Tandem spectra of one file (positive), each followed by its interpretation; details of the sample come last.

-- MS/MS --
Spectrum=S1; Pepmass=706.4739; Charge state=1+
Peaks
- mz 85.1026 | h 26
- mz 87.0455 | h 50
- mz 89.0602 | h 100 | annotation C4H9O2+
- mz 115.0769 | h 25
- mz 117.0914 | h 53 | annotation C6H13O2+
- mz 133.0860 | h 57 | annotation C6H13O3+
- mz 177.1150 | h 22 | annotation C11H15NO+•
- mz 247.2098 | h 23
- mz 291.2360 | h 26
- mz 706.4747 | h 36 | annotation C36H68NO12+ precursor
ID: Composition C36H68NO12+; not identified further. A better scan would help confirm this. RT = 336 s

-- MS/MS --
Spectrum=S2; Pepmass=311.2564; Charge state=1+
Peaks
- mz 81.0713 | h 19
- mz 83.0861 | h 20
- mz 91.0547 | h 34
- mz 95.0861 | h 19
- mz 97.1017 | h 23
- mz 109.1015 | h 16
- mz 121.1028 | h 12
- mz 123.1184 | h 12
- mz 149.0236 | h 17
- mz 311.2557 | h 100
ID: By mass alone: 109.1015 C8H13+, 97.1017 C7H13+, 95.0861 C7H11+, 91.0547 C7H7+, 83.0861 C6H11+. RT = 336 s

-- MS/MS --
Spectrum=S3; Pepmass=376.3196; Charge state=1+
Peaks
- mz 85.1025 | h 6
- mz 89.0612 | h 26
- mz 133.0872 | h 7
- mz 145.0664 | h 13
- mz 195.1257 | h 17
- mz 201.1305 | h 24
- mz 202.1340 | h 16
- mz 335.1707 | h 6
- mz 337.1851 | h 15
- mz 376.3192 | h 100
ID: By mass alone: 133.0872 C6H13O3+. RT = 336 s

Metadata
Source given for the study: environmental samples
Instrument: Q Exactive
Study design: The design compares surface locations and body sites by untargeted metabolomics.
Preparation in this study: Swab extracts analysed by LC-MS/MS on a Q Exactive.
Area: driver
Material: car surface swab
Title: MS Human habitat Group 3
Repository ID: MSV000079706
